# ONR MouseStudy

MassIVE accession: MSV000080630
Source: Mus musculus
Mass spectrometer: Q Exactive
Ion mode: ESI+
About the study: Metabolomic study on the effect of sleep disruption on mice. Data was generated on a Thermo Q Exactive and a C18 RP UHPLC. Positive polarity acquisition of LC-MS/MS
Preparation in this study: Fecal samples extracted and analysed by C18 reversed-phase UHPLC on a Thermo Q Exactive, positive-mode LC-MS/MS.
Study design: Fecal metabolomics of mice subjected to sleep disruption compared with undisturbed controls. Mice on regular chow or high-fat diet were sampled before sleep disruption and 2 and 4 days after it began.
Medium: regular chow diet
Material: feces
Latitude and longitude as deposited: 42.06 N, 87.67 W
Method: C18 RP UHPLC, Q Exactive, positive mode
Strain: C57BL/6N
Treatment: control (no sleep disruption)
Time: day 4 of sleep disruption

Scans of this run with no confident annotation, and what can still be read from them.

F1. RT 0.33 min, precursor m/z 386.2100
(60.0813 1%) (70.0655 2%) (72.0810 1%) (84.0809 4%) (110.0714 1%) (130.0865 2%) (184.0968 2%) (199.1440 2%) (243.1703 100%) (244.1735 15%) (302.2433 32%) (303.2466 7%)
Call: Tentative formulas, best first: C18H32N3O4S+ (92% of fragment height). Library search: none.

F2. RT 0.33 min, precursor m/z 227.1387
(70.0655 5%) [C4H8N+] (72.0447 2%) (72.0810 2%) (84.0445 1%) (84.0810 100%) [C5H10N+] (85.0286 5%) [C4H5O2+] (85.0843 6%) (87.0442 2%) (96.0444 7%) [C5H6NO+] (110.0713 5%) (112.0506 20%) (113.9639 2%) (116.0707 3%) (124.0395 2%) (126.0551 2%) (129.1026 1%) (138.0554 2%) (140.0342 3%) (154.9416 2%) (156.0768 2%) (158.9965 2%) (166.0497 3%) (167.0572 1%) (168.0650 2%) (172.9527 4%) (177.0069 2%) (182.0451 2%) (182.0937 3%) (183.0761 1%) (184.0601 2%) (186.9675 2%) (208.0596 2%) (210.0398 2%) (210.0750 3%) (210.0897 1%) (227.1390 34%) [C11H19N2O3+ (precursor)]
Call: C11H19N2O3+; most likely C11H18N2O3 as [M+H]+. No structure assigned. Likely class: Carboxylic acids and derivatives. (p = 0.77)

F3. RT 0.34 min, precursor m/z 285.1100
(56.0500 8%) [C3H6N+] (69.0338 7%) [C4H5O+] (70.0655 39%) [C4H8N+] (71.0131 8%) [C3H3O2+] (72.0811 9%) [C4H10N+] (84.0445 13%) [C4H6NO+] (84.0810 37%) [C5H10N+] (85.0286 11%) [C4H5O2+] (87.0442 18%) [C4H7O2+] (90.0915 17%) [C4H12NO+] (95.0605 9%) [C5H7N2+] (99.0440 9%) [C5H7O2+] (102.0551 11%) [C4H8NO2+] (104.0528 14%) (110.0714 66%) (116.0707 100%) [C5H10NO2+] (117.0738 8%) (123.0554 19%) [C6H7N2O+] (124.0394 30%) [C6H6NO2+] (130.0498 14%) [C5H8NO3+] (130.0863 15%) [C6H12NO2+] (133.0316 17%) (136.0619 12%) (137.0458 50%) (138.0553 9%) [C7H8NO2+] (148.0606 23%) [C5H10NO4+] (150.0584 36%) (152.0570 10%) (152.0706 9%) [C8H10NO2+] (156.0769 54%) (170.0480 23%) (196.1096 8%) (238.1192 21%) (240.1356 15%) (268.0829 9%) [C12H14NO6+] (285.1124 14%)
Call: Ion formula probably C12H17N2O6+. This scan alone may not settle the call. (p = 0.70).
Chance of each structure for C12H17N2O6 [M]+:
  13% NC(=O)c1ccc[n+](C2OC(CO)C(O)C(O)C2O)c1 (in silico)
  87% not listed

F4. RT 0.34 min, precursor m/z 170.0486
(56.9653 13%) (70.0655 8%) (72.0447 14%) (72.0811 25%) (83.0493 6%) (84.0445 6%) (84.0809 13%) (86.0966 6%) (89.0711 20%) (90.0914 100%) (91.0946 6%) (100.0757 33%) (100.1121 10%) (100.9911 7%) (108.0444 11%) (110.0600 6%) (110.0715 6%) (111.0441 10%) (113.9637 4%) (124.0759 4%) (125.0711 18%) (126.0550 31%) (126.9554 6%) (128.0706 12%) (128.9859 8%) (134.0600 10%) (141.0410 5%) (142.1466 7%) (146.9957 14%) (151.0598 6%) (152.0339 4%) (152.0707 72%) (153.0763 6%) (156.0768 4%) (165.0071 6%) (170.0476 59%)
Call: C4H12NO4S+; most likely C4H11NO4S as [M+H]+. No structure assigned.

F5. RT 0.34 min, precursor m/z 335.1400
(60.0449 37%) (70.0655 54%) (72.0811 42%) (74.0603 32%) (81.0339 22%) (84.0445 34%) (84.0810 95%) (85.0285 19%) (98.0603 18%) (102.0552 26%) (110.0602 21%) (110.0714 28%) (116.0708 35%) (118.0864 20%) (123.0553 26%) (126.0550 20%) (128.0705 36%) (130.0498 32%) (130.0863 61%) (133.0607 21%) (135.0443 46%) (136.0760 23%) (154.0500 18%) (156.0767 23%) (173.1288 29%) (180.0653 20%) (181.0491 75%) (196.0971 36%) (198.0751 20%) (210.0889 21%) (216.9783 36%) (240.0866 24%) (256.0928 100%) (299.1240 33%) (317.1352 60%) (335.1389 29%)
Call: Low-mass fragments fit 130.0498 C5H8NO3+, 118.0864 C5H12NO2+, 116.0708 C5H10NO2+, 102.0552 C4H8NO2+, 85.0285 C4H5O2+, 84.0810 C5H10N+, 84.0445 C4H6NO+, 74.0603 C3H8NO+, 72.0811 C4H10N+, 70.0655 C4H8N+, 60.0449 C2H6NO+. Possible markers: 84.0810 (lysine or pipecolate immonium), 84.0445 (glutamate or glutamine fragment), 70.0655 (proline immonium). No formula scored well. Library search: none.

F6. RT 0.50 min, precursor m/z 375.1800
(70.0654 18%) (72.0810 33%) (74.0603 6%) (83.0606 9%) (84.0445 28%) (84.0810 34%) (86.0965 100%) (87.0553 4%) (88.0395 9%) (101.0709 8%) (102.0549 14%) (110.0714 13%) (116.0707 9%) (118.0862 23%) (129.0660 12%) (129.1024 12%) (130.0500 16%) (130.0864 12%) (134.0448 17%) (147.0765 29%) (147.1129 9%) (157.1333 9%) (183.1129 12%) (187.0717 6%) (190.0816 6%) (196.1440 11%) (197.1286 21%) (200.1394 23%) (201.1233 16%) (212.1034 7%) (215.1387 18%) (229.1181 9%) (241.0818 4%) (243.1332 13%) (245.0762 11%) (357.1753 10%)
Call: Low-mass fragments fit 130.0500 C5H8NO3+, 118.0862 C5H12NO2+, 116.0707 C5H10NO2+, 102.0549 C4H8NO2+, 101.0709 C4H9N2O+, 88.0395 C3H6NO2+, 86.0965 C5H12N+, 84.0810 C5H10N+, 84.0445 C4H6NO+, 83.0606 C4H7N2+, 74.0603 C3H8NO+, 72.0810 C4H10N+, 70.0654 C4H8N+. Possible markers: 86.0965 (leucine or isoleucine immonium), 84.0810 (lysine or pipecolate immonium), 84.0445 (glutamate or glutamine fragment). No formula scored well. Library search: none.

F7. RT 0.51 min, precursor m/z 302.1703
(60.0448 12%) [C2H6NO+] (70.0655 100%) [C4H8N+] (71.0688 4%) (72.0811 21%) [C4H10N+] (74.0603 2%) (84.0446 3%) (84.0809 14%) [C5H10N+] (86.0965 13%) [C5H12N+] (88.0394 3%) (110.0713 14%) [C5H8N3+] (116.0706 9%) [C5H10NO2+] (118.0862 6%) [C5H12NO2+] (129.1021 3%) (130.0865 5%) [C6H12NO2+] (143.1179 2%) (147.1127 3%) (156.0766 2%) (157.0973 64%) [C7H13N2O2+] (158.1021 5%) (164.0818 2%) (169.1339 2%) (175.1189 2%) (183.1132 2%) (185.0920 45%) [C8H13N2O3+] (186.0966 4%) (200.1390 4%) [C9H18N3O2+] (202.1078 3%) (203.1027 2%) (215.1392 73%) [C10H19N2O3+] (216.1428 9%) (219.9916 3%) (238.0021 7%) (243.1702 16%) [C12H23N2O3+] (244.1729 2%) (284.1596 3%) (302.1695 20%) [C13H24N3O5+ (precursor)]
Call: [M+H]+ of C13H23N3O5; probably Ser-Pro-Val, CC(C)C(NC(=O)C1CCCN1C(=O)C(N)CO)C(=O)O or a near isomer. Likely class: Carboxylic acids and derivatives. (p = 0.71).
Chance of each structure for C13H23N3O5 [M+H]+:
  71% Ser-Pro-Val, CC(C)C(NC(=O)C1CCCN1C(=O)C(N)CO)C(=O)O
  29% not listed

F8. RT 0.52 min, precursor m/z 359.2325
(55.0547 1%) (70.0655 13%) [C4H8N+] (72.0811 31%) [C4H10N+] (81.0338 2%) (84.0446 12%) [C4H6NO+] (84.0809 15%) [C5H10N+] (85.0840 1%) (86.0601 1%) (86.0965 52%) [C5H12N+] (87.0999 3%) (101.0708 5%) [C4H9N2O+] (102.0550 4%) (110.0715 8%) [C5H8N3+] (116.0706 8%) [C5H10NO2+] (128.0704 1%) (129.1020 5%) [C6H13N2O+] (130.0500 48%) [C5H8NO3+] (130.0863 6%) [C6H12NO2+] (131.0536 1%) (140.0693 1%) (147.0764 100%) [C5H11N2O3+] (147.1133 2%) (148.0798 4%) (154.0868 2%) (156.0773 1%) (172.0714 3%) (172.0970 4%) (173.0925 4%) [C7H13N2O3+] (185.1647 32%) [C10H21N2O+] (186.1680 2%) (189.1231 2%) (213.1601 9%) [C11H21N2O2+] (228.0867 2%) (246.1459 4%) (260.1602 8%) [C11H22N3O4+] (359.2288 4%) [C16H31N4O5+ (precursor)]
Call: C16H31N4O5+; most likely C16H30N4O5 as [M+H]+. No structure assigned. Likely class: Polypeptides. (p = 0.98).
Chance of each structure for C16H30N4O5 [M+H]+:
  21% Val-Leu-Gln, CC(C)CC(NC(=O)C(N)C(C)C)C(=O)NC(CCC(N)=O)C(=O)O
  12% Val-Ile-Gln, CCC(C)C(NC(=O)C(N)C(C)C)C(=O)NC(CCC(N)=O)C(=O)O
  67% not listed

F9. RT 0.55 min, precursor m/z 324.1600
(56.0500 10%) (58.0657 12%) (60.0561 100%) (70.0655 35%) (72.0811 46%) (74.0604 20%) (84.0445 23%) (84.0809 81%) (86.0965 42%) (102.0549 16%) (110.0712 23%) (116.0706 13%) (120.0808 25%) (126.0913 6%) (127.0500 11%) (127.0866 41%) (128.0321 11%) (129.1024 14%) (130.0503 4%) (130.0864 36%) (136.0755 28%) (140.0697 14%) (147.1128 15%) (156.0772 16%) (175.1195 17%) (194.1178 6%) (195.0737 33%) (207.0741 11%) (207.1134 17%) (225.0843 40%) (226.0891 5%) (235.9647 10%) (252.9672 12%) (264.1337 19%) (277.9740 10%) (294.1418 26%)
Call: Low-mass fragments fit 120.0808 C8H10N+, 116.0706 C5H10NO2+, 102.0549 C4H8NO2+, 86.0965 C5H12N+, 84.0809 C5H10N+, 84.0445 C4H6NO+, 74.0604 C3H8NO+, 72.0811 C4H10N+, 70.0655 C4H8N+, 58.0657 C3H8N+, 56.0500 C3H6N+. Possible markers: 120.0808 (phenylalanine immonium), 86.0965 (leucine or isoleucine immonium), 84.0809 (lysine or pipecolate immonium). No formula scored well. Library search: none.

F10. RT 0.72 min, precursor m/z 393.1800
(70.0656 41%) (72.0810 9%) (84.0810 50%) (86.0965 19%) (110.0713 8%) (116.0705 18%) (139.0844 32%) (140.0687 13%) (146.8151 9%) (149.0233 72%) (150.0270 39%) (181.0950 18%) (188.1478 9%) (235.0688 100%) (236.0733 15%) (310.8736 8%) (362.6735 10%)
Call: Low-mass fragments fit 116.0705 C5H10NO2+, 86.0965 C5H12N+, 84.0810 C5H10N+, 72.0810 C4H10N+, 70.0656 C4H8N+. Possible markers: 86.0965 (leucine or isoleucine immonium), 84.0810 (lysine or pipecolate immonium), 70.0656 (proline immonium). No formula scored well. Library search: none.

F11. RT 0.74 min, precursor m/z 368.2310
(60.0449 5%) [C2H6NO+] (61.0475 4%) (70.0655 17%) [C4H8N+] (72.0811 20%) [C4H10N+] (84.0810 26%) [C5H10N+] (86.0967 6%) [C5H12N+] (87.0549 3%) (90.9770 7%) (110.0714 100%) [C5H8N3+] (111.0750 4%) (129.1025 7%) [C6H13N2O+] (138.0660 17%) [C6H8N3O+] (140.0685 9%) (147.1130 5%) [C6H15N2O2+] (164.1185 22%) [C9H14N3+] (192.1143 4%) [C10H14N3O+] (207.1139 17%) [C11H15N2O2+] (209.1399 62%) [C10H17N4O+] (237.1339 41%) [C11H17N4O2+] (238.1382 5%) (247.1123 4%) (251.1498 5%) [C12H19N4O2+] (256.0896 7%) (310.0984 4%) (368.2303 9%) [C17H30N5O4+ (precursor)]
Call: C17H30N5O4+; most likely C17H29N5O4 as [M+H]+. No structure assigned. (p = 0.96).
Chance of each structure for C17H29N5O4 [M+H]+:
  17% CCC(C)C(NC(=O)C(NC(=O)C(N)Cc1cnc[nH]1)C(C)C)C(=O)O
  6% CC(C)CC(NC(=O)C(NC(=O)C(N)Cc1cnc[nH]1)C(C)C)C(=O)O
  77% not listed

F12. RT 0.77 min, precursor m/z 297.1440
(70.0656 9%) [C4H8N+] (72.0812 4%) [C4H10N+] (84.0808 17%) [C5H10N+] (86.0966 8%) [C5H12N+] (110.0714 5%) (116.0705 5%) [C5H10NO2+] (120.0806 9%) [C8H10N+] (125.0603 2%) [C7H9O2+] (126.0550 8%) [C6H8NO2+] (126.0916 2%) [C7H12NO+] (130.0863 11%) [C6H12NO2+] (134.0814 2%) [C5H12NO3+] (136.0759 8%) [C8H10NO+] (137.0602 2%) [C8H9O2+] (139.0983 5%) (154.0862 3%) [C8H12NO2+] (156.0772 2%) (192.1018 28%) [C11H14NO2+] (193.1056 4%) (194.7937 2%) (196.0625 3%) (210.1136 8%) [C11H16NO3+] (219.9428 2%) (232.9289 3%) (234.1127 2%) [C13H16NO3+] (253.1553 3%) [C13H21N2O3+] (255.1341 9%) [C12H19N2O4+] (272.9209 2%) (280.1187 4%) [C14H18NO5+] (297.1441 100%) [C14H21N2O5+ (precursor)]
Call: C14H21N2O5+; most likely C14H20N2O5 as [M+H]+. No structure assigned. Likely class: Carboxylic acids and derivatives. This scan alone may not settle the call. (p = 0.87).
Chance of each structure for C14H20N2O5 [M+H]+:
  6% CC(=O)NC(CCCCn1cc(O)c(=O)cc1C)C(=O)O (in silico)
  4% CC(=O)NC(CCCCn1ccc(=O)c(O)c1C)C(=O)O (in silico)
  3% CC(=O)NC(CCCCNCC(=O)c1ccco1)C(=O)O (in silico)
  87% not listed

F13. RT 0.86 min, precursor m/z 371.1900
(70.0655 40%) [C4H8N+] (72.0811 7%) [C4H10N+] (84.0451 9%) [C4H6NO+] (84.0810 36%) [C5H10N+] (86.0966 11%) [C5H12N+] (100.0757 70%) [C5H10NO+] (110.0716 12%) [C5H8N3+] (116.0706 16%) [C5H10NO2+] (117.1023 36%) [C5H13N2O+] (128.1073 30%) [C7H14NO+] (128.9149 7%) (129.1023 12%) [C6H13N2O+] (130.0865 13%) [C6H12NO2+] (140.0681 17%) (147.1142 6%) (162.0558 15%) [C9H8NO2+] (177.0667 27%) [C9H9N2O2+] (178.0497 49%) [C9H8NO3+] (179.0531 8%) (195.0759 12%) [C9H11N2O3+] (197.1299 7%) [C10H17N2O2+] (202.0895 8%) (220.2267 7%) (234.1223 12%) [C12H16N3O2+] (237.0870 30%) [C11H13N2O4+] (294.1437 29%) [C14H20N3O4+] (311.1704 29%) [C14H23N4O4+] (312.1553 33%) [C14H22N3O5+] (324.4016 8%) (329.1801 14%) [C14H25N4O5+] (353.1796 10%) [C16H25N4O5+] (371.1927 100%) [C16H27N4O6+ (precursor)]
Call: Ion formula probably C16H27N4O6+. (p = 0.61)

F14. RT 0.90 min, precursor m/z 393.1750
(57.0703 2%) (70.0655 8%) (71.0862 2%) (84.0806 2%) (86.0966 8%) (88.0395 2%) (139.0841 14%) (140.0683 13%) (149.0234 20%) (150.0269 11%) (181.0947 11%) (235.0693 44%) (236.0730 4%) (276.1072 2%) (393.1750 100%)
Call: Low-mass fragments fit 86.0966 C5H12N+, 70.0655 C4H8N+. Possible markers: 86.0966 (leucine or isoleucine immonium), 70.0655 (proline immonium). No formula scored well. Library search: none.

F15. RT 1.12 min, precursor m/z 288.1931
(55.0548 1%) (56.9653 2%) (70.0656 4%) [C4H8N+] (72.0811 65%) [C4H10N+] (73.0844 1%) (74.0602 1%) (84.0445 2%) (84.0811 9%) [C5H10N+] (84.9598 2%) (86.0965 9%) [C5H12N+] (90.9768 27%) (100.0757 1%) (116.0706 2%) (118.0861 7%) [C5H12NO2+] (120.0815 2%) (129.1026 2%) (130.0861 4%) [C6H12NO2+] (142.0482 1%) (143.1180 100%) [C7H15N2O+] (144.1025 2%) (144.1212 7%) (147.1128 5%) [C6H15N2O2+] (171.1131 36%) [C8H15N2O2+] (172.1165 5%) (176.9554 1%) (215.0491 2%) (217.1548 2%) (219.0636 1%) (220.9353 9%) (226.8932 2%) (237.9078 2%) (242.0125 2%) (243.0426 2%) (243.0775 4%) (261.0548 31%) (279.0662 8%)
Call: [M+H]+ of C13H25N3O4; a weak lead is Ala-Val-Val, CC(N)C(=O)NC(C(=O)NC(C(=O)O)C(C)C)C(C)C or something close to it. (p = 0.59).
Chance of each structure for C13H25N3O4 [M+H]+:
  59% Ala-Val-Val, CC(N)C(=O)NC(C(=O)NC(C(=O)O)C(C)C)C(C)C
  41% not listed

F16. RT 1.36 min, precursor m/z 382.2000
(60.0449 6%) [C2H6NO+] (70.0656 19%) [C4H8N+] (72.0812 26%) [C4H10N+] (74.0607 5%) [C3H8NO+] (84.0449 8%) [C4H6NO+] (84.0811 24%) [C5H10N+] (86.0967 21%) [C5H12N+] (98.9379 5%) (101.0710 18%) [C4H9N2O+] (110.0718 7%) [C5H8N3+] (116.0709 8%) [C5H10NO2+] (120.0813 17%) [C8H10N+] (126.0558 5%) [C6H8NO2+] (129.1024 10%) [C6H13N2O+] (130.0863 6%) [C6H12NO2+] (136.0757 8%) [C8H10NO+] (148.1128 8%) [C10H14N+] (173.1287 100%) [C8H17N2O2+] (201.1239 29%) [C9H17N2O3+] (307.8553 5%)
Call: [M+H]+ of C18H27N3O6; a weak lead is Thr-Val-Tyr, CC(C)C(NC(=O)C(N)C(C)O)C(=O)NC(Cc1ccc(O)cc1)C(=O)O or something close to it. (p = 0.52).
Chance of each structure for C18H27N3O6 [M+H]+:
  20% Thr-Val-Tyr, CC(C)C(NC(=O)C(N)C(C)O)C(=O)NC(Cc1ccc(O)cc1)C(=O)O
  5% Val-Thr-Tyr, CC(C)C(N)C(=O)NC(C(=O)NC(Cc1ccc(O)cc1)C(=O)O)C(C)O
  5% Ser-Ile-Tyr, CCC(C)C(NC(=O)C(N)CO)C(=O)NC(Cc1ccc(O)cc1)C(=O)O
  70% not listed
